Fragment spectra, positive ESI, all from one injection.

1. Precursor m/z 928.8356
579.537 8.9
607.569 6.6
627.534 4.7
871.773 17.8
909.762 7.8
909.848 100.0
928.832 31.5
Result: The ion is C59H110NO6+. Some main peaks are unassigned, so the spectrum may be mixed. RT 650 s.

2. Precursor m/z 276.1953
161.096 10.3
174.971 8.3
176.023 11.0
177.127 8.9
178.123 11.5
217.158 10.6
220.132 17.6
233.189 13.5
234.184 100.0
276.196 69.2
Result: Likely formula C17H25NO2 ([M+H]+, ion C17H26NO2+). RT 684 s.
Peak formulas, by exact mass: 161.096 = C11H13O+; 177.127 = C12H17O+; 178.123 = C11H16NO+; 217.158 = C15H21O+; 220.132 = C13H18NO2+; 233.189 = C16H25O+; 234.184 = C15H24NO+; 276.196 = precursor

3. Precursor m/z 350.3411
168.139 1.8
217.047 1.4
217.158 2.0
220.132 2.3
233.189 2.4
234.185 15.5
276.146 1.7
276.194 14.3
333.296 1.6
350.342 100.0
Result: By mass alone: 168.139 C10H18NO+. RT 685 s.

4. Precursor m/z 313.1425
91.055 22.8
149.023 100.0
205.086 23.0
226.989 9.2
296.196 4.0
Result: By mass alone: 91.055 C7H7+. Possible markers: 91.055 (benzyl or tropylium). Tentative formulas, best first: C19H21O4+ 0.34; C12H26O7P+ 0.17. RT 687 s.

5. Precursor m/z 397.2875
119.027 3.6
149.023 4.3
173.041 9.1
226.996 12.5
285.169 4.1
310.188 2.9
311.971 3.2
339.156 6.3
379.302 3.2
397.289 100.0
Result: Unassigned. RT 707 s.

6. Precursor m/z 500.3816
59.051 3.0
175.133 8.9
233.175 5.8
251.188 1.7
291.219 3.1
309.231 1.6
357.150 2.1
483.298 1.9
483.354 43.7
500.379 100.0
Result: Tentatively PPG (8), CC(O)COC(C)COC(C)COC(C)COC(C)COC(C)COC(C)COC(C)CO or a related isomer (C24H50O9, [M+NH4]+). RT 717 s.
Peak formulas, by exact mass: 175.133 = C9H19O3+; 233.175 = C12H25O4+; 483.354 = C24H51O9+; 500.379 = precursor
Chance of each structure for C24H50O9 [M+NH4]+: 19% PPG (8), CC(O)COC(C)COC(C)COC(C)COC(C)COC(C)COC(C)COC(C)CO; 7% CC(O)COC(C)COC(C)COC(C)COCC(C)OCC(C)OCC(C)OCC(C)O; 6% OCCCOCCCOCCCOCCCOCCCOCCCOCCCOCCCO; 68% not listed

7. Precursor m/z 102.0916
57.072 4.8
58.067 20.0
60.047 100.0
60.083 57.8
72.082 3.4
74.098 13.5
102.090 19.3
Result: Tentative composition C5H12NO+. RT 720 s.

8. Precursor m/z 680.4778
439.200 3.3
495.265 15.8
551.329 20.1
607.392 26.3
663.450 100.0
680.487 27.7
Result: [M+NH4]+ of C42H63O4P; probably Tris(2,4-di-tert-butylphenyl)phosphate, CC(C)(C)c1ccc(OP(=O)(Oc2ccc(C(C)(C)C)cc2C(C)(C)C)Oc2ccc(C(C)(C)C)cc2C(C)(C)C)c(C(C)(C)C)c1 or a near isomer. RT 723 s.
Peak formulas, by exact mass: 495.265 = C30H40O4P+; 551.329 = C34H48O4P+; 607.392 = C38H56O4P+; 663.450 = C42H64O4P+; 680.487 = precursor
Chance of each structure for C42H63O4P [M+NH4]+: 36% Tris(2,4-di-tert-butylphenyl)phosphate, CC(C)(C)c1ccc(OP(=O)(Oc2ccc(C(C)(C)C)cc2C(C)(C)C)Oc2ccc(C(C)(C)C)cc2C(C)(C)C)c(C(C)(C)C)c1; 4% tris(3,5-ditert-butylphenyl) phosphate, CC(C)(C)c1cc(OP(=O)(Oc2cc(C(C)(C)C)cc(C(C)(C)C)c2)Oc2cc(C(C)(C)C)cc(C(C)(C)C)c2)cc(C(C)(C)C)c1; 60% not listed

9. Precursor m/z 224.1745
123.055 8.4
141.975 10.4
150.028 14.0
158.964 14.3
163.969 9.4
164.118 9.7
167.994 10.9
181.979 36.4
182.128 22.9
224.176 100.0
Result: Neutral losses: C3H6 to 182.128. By mass alone: 164.118 C9H14N3+. RT 726 s.

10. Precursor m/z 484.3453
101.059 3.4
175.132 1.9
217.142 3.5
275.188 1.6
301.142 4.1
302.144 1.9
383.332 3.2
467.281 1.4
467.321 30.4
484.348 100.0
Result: Tentative formulas, best first: C27H50NO4S+ 0.50. Under C27H50NO4S+: main product ions: 467.321 C27H47O4S+, 217.142 C11H21O4+, 175.132 C9H19O3+, 101.059 C5H9O2+. RT 735 s.

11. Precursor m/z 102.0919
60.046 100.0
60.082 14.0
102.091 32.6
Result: Tentative composition C5H12NO+. Some main peaks are unassigned, so the spectrum may be mixed. RT 883 s.

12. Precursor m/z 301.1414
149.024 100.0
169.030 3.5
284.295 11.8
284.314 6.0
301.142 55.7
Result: Likely formula C16H22O4 ([M+Na]+, ion C16H22NaO4+). RT 929 s.
Peak formulas, by exact mass: 149.024 = C8H5O3+; 301.142 = precursor
Chance of each structure for C16H22O4 [M+Na]+: 30% Dibutyl phthalate, CCCCOC(=O)c1ccccc1C(=O)OCCCC; 70% not listed

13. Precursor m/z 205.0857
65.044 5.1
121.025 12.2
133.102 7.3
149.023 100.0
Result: Likely formula C12H12O3 ([M+H]+, ion C12H13O3+). RT 1039 s.
Peak formulas, by exact mass: 149.023 = C8H5O3+
Chance of each structure for C12H14O4 [M+H-H2O]+: 11% Diethyl phthalate, CCOC(=O)c1ccccc1C(=O)OCC; 89% not listed

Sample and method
Sample metadata: run type: pooled QC
Data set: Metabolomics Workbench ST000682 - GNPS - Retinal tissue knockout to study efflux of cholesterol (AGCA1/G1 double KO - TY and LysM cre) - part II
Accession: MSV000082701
